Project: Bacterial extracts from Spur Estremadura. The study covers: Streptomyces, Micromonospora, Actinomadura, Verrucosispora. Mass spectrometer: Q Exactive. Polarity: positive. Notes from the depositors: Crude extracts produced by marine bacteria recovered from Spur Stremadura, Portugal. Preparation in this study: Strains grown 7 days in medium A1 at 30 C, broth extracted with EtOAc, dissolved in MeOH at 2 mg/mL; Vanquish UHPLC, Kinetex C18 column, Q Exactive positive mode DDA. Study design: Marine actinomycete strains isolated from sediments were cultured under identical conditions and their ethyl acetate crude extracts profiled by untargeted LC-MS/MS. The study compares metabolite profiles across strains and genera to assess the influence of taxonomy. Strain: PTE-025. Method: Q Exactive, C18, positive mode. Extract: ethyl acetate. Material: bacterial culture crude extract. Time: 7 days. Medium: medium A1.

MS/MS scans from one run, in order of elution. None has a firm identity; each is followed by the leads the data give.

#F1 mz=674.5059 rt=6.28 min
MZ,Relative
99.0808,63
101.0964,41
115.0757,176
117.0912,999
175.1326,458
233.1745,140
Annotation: [M+NH4]+ of C33H68O12, probably PPG (11), CC(O)COC(C)COC(C)COC(C)COC(C)COC(C)COC(C)COC(C)COC(C)COC(C)COC(C)CO. Likely class: Organooxygen compounds. Confidence 0.70.
Candidates for C33H68O12 [M+NH4]+, with the chance of each: PPG (11), CC(O)COC(C)COC(C)COC(C)COC(C)COC(C)COC(C)COC(C)COC(C)COC(C)COC(C)CO 70% | not listed 30%
Fragment ions: m/z 233.1745 C12H25O4+ | m/z 175.1326 C9H19O3+ | m/z 117.0912 C6H13O2+ | m/z 115.0757 C6H11O2+ | m/z 101.0964 C6H13O+ | m/z 99.0808 C6H11O+

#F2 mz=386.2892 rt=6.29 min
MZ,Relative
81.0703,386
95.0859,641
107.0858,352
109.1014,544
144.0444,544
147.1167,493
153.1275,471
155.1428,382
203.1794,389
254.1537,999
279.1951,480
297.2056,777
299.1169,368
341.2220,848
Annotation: Ion formula probably C21H40NO5+. Confidence 0.68.
Candidates for C21H36O5 [M+NH4]+, with the chance of each: Carboprost, CCCCCC(C)(O)C=CC1C(O)CC(O)C1CC=CCCCC(=O)O 11% | not listed 89%
Fragment ions: m/z 297.2056 C17H29O4+ (C4H11NO lost) | m/z 203.1794 C15H23+ | m/z 155.1428 C10H19O+ | m/z 153.1275 C10H17O+ | m/z 147.1167 C11H15+ | m/z 144.0444 C9H6NO+ | m/z 109.1014 C8H13+ | m/z 107.0858 C8H11+ | m/z 95.0859 C7H11+ | m/z 81.0703 C6H9+

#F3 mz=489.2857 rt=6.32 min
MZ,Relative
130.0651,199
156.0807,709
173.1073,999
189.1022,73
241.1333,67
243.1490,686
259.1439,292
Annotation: Ion formula probably C29H37N4O3+. Confidence 0.51.
Candidates for C29H36N4O3 [M+H]+, with the chance of each: CC(C)Cn1ccc2c(NC(=O)C(Cc3cn(C)c4ccccc34)NC(=O)OC(C)(C)C)cccc21 34% | not listed 66%
Fragment ions: m/z 259.1439 C15H19N2O2+ | m/z 243.1490 C15H19N2O+ | m/z 241.1333 C15H17N2O+ | m/z 189.1022 C11H13N2O+ | m/z 173.1073 C11H13N2+ | m/z 156.0807 C11H10N+ | m/z 130.0651 C9H8N+

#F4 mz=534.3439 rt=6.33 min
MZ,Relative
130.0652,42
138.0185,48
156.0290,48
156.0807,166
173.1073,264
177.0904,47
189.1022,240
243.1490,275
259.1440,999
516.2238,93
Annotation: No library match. Formula: undetermined. Small ions: 173.1073 C11H13N2+, 156.0807 C11H10N+.

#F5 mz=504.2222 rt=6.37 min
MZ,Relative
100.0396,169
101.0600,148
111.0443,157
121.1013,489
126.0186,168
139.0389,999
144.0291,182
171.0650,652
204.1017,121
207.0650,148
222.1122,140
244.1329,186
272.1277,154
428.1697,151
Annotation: C26H34NO9+; most likely C26H33NO9 as [M+H]+. No structure assigned. Confidence 0.71.
Candidates for C26H33NO9 [M+H]+, with the chance of each: Antibiotic BU-2313 B, COC(=O)C1C(C)OC2(C)CC(=O)C3OC12OC(C(C)C=C(C)C=CC(O)=C1C(=O)CNC1=O)C3C 17% | COC(=O)C1C(C)OC2C(C)C(=O)C3OC21OC(C(C)C=C(C)C=CC(O)=C1C(=O)CNC1=O)C3C 15% | COC(=O)C(C)C1OC12CC(=O)C1OC2(C)OC(C(C)C=C(C)C=CC(=O)C2=C(O)NCC2=O)C1C 5% | not listed 63%
Fragment ions: m/z 428.1697 C23H26NO7+ (C3H8O2 lost) | m/z 272.1277 C16H18NO3+ | m/z 244.1329 C15H18NO2+ | m/z 222.1122 C12H16NO3+ | m/z 207.0650 C11H11O4+ | m/z 204.1017 C12H14NO2+ | m/z 171.0650 C8H11O4+ | m/z 144.0291 C5H6NO4+ | m/z 139.0389 C7H7O3+ | m/z 126.0186 C5H4NO3+ | m/z 121.1013 C9H13+ | m/z 111.0443 C6H7O2+ | m/z 101.0600 C5H9O2+ | m/z 100.0396 C4H6NO2+

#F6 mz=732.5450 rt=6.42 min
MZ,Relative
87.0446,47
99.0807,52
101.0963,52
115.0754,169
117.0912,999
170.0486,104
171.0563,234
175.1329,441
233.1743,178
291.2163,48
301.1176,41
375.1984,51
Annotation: [M+NH4]+ of C36H74O13, probably PPG (12), CC(O)COC(C)COC(C)COC(C)COC(C)COC(C)COC(C)COC(C)COC(C)COC(C)COC(C)COC(C)CO. Likely class: Organooxygen compounds. Confidence 0.87.
Candidates for C36H74O13 [M+NH4]+, with the chance of each: PPG (12), CC(O)COC(C)COC(C)COC(C)COC(C)COC(C)COC(C)COC(C)COC(C)COC(C)COC(C)COC(C)CO 87% | not listed 13%
Fragment ions: m/z 291.2163 C15H31O5+ | m/z 233.1743 C12H25O4+ | m/z 175.1329 C9H19O3+ | m/z 117.0912 C6H13O2+ | m/z 115.0754 C6H11O2+ | m/z 101.0963 C6H13O+ | m/z 99.0807 C6H11O+ | m/z 87.0446 C4H7O2+

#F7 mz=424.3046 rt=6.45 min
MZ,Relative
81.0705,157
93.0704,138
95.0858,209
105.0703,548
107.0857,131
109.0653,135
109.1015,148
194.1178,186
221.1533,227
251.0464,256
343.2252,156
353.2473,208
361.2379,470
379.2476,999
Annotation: Ion formula probably C24H42NO5+. Confidence 0.86.
Fragment ions: m/z 379.2476 C22H35O5+ (C2H7N lost) | m/z 361.2379 C22H33O4+ (C2H9NO lost) | m/z 353.2473 C24H33O2+ (H9NO3 lost) | m/z 343.2252 C22H31O3+ (C2H11NO2 lost) | m/z 221.1533 C14H21O2+ | m/z 194.1178 C11H16NO2+ | m/z 109.1015 C8H13+ | m/z 109.0653 C7H9O+ | m/z 107.0857 C8H11+ | m/z 105.0703 C8H9+ | m/z 95.0858 C7H11+ | m/z 93.0704 C7H9+ | m/z 81.0705 C6H9+

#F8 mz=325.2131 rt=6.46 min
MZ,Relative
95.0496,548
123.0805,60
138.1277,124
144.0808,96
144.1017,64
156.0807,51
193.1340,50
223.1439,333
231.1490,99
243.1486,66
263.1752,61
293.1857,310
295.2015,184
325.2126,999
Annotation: Ion formula probably C17H29N2O4+. Confidence 0.59.
Fragment ions: m/z 325.2126 C17H29N2O4+ (precursor) | m/z 295.2015 C16H27N2O3+ (CH2O lost) | m/z 293.1857 C16H25N2O3+ (CH4O lost) | m/z 263.1752 C15H23N2O2+ (C2H6O2 lost) | m/z 243.1486 C15H19N2O+ (C2H10O3 lost) | m/z 231.1490 C14H19N2O+ (C3H10O3 lost) | m/z 223.1439 C12H19N2O2+ | m/z 193.1340 C11H17N2O+ | m/z 156.0807 C11H10N+ | m/z 144.1017 C7H14NO2+ | m/z 144.0808 C10H10N+ | m/z 138.1277 C9H16N+ | m/z 123.0805 C8H11O+ | m/z 95.0496 C6H7O+

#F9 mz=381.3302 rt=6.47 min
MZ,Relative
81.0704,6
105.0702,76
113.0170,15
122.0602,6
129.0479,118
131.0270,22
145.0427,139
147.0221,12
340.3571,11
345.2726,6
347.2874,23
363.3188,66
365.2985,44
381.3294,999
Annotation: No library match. Formula: undetermined. Neutral losses: H2O to 363.3188. Small ions: 105.0702 C8H9+.

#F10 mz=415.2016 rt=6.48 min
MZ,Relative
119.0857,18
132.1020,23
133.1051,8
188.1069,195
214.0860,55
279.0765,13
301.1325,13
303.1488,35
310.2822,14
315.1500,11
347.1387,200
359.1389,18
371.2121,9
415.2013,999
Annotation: Ion formula probably C26H27N2O3+. Another ion of the same compound would help confirm this. Confidence 0.56.
Fragment ions: m/z 415.2013 C26H27N2O3+ (precursor) | m/z 371.2121 C25H27N2O+ (CO2 lost) | m/z 359.1389 C22H19N2O3+ (C4H8 lost) | m/z 347.1387 C21H19N2O3+ (C5H8 lost) | m/z 315.1500 C21H19N2O+ | m/z 303.1488 C20H19N2O+ | m/z 301.1325 C20H17N2O+ | m/z 279.0765 C16H11N2O3+ | m/z 214.0860 C13H12NO2+ | m/z 188.1069 C12H14NO+ | m/z 132.1020 C6H14NO2+ | m/z 119.0857 C9H11+

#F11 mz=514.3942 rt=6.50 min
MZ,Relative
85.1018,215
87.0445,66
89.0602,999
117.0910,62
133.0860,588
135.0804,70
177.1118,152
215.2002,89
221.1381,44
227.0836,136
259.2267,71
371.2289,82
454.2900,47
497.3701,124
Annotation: [M+NH4]+ of C25H52O9; best candidate, uncertain: CCCCCCCCCOCCOCCOCCOCCOCCOCCOCCOCCO. Likely class: Organooxygen compounds. Confidence 0.63.
Candidates for C25H52O9 [M+NH4]+, with the chance of each: CCCCCCCCCOCCOCCOCCOCCOCCOCCOCCOCCO 63% | not listed 37%
Fragment ions: m/z 497.3701 C25H53O9+ (NH3 lost) | m/z 371.2289 C16H35O9+ | m/z 259.2267 C15H31O3+ | m/z 221.1381 C10H21O5+ | m/z 215.2002 C13H27O2+ | m/z 177.1118 C8H17O4+ | m/z 135.0804 C9H11O+ | m/z 133.0860 C6H13O3+ | m/z 117.0910 C6H13O2+ | m/z 89.0602 C4H9O2+ | m/z 87.0445 C4H7O2+ | m/z 85.1018 C6H13+

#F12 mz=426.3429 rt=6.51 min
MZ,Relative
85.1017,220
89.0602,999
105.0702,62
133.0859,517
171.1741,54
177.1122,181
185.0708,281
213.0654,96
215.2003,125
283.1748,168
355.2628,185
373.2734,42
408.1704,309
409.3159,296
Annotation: [M+NH4]+ of C21H44O7; best candidate, uncertain: CCCCCCCCCOCCOCCOCCOCCOCCOCCO. Likely class: Organooxygen compounds. Confidence 0.62.
Candidates for C21H44O7 [M+NH4]+, with the chance of each: CCCCCCCCCOCCOCCOCCOCCOCCOCCO 62% | not listed 38%
Fragment ions: m/z 409.3159 C21H45O7+ (NH3 lost) | m/z 283.1748 C12H27O7+ | m/z 215.2003 C13H27O2+ | m/z 177.1122 C8H17O4+ | m/z 171.1741 C11H23O+ | m/z 133.0859 C6H13O3+ | m/z 105.0702 C8H9+ | m/z 89.0602 C4H9O2+ | m/z 85.1017 C6H13+

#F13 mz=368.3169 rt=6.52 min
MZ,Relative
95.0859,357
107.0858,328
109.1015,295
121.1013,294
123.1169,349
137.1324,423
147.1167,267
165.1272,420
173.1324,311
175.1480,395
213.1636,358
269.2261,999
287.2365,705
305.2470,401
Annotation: Ion formula probably C22H42NO3+. Confidence 0.53.
Fragment ions: m/z 305.2470 C20H33O2+ (C2H9NO lost) | m/z 287.2365 C20H31O+ (C2H11NO2 lost) | m/z 269.2261 C20H29+ (C2H13NO3 lost) | m/z 175.1480 C13H19+ | m/z 173.1324 C13H17+ | m/z 165.1272 C11H17O+ | m/z 147.1167 C11H15+ | m/z 137.1324 C10H17+ | m/z 123.1169 C9H15+ | m/z 121.1013 C9H13+ | m/z 109.1015 C8H13+ | m/z 107.0858 C8H11+ | m/z 95.0859 C7H11+

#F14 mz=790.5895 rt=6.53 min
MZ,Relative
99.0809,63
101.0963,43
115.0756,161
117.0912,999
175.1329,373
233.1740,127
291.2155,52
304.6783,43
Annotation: [M+NH4]+ of C39H80O14, probably CC(O)COC(C)COC(C)COC(C)COC(C)COC(C)COC(C)COC(C)COC(C)COC(C)COC(C)COC(C)COC(C)CO. Likely class: Organooxygen compounds. Confidence 0.75.
Candidates for C39H80O14 [M+NH4]+, with the chance of each: CC(O)COC(C)COC(C)COC(C)COC(C)COC(C)COC(C)COC(C)COC(C)COC(C)COC(C)COC(C)COC(C)CO 75% | not listed 25%
Fragment ions: m/z 291.2155 C15H31O5+ | m/z 233.1740 C12H25O4+ | m/z 175.1329 C9H19O3+ | m/z 117.0912 C6H13O2+ | m/z 115.0756 C6H11O2+ | m/z 101.0963 C6H13O+ | m/z 99.0809 C6H11O+

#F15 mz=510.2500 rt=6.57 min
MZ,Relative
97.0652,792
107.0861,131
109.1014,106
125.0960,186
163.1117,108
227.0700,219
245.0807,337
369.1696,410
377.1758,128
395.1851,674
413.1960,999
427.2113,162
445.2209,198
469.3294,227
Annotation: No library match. Candidate ion formulas, none certain: C29H36NO7+ (95% of fragment height). Small ions: 109.1014 C8H13+, 107.0861 C8H11+, 97.0652 C6H9O+.
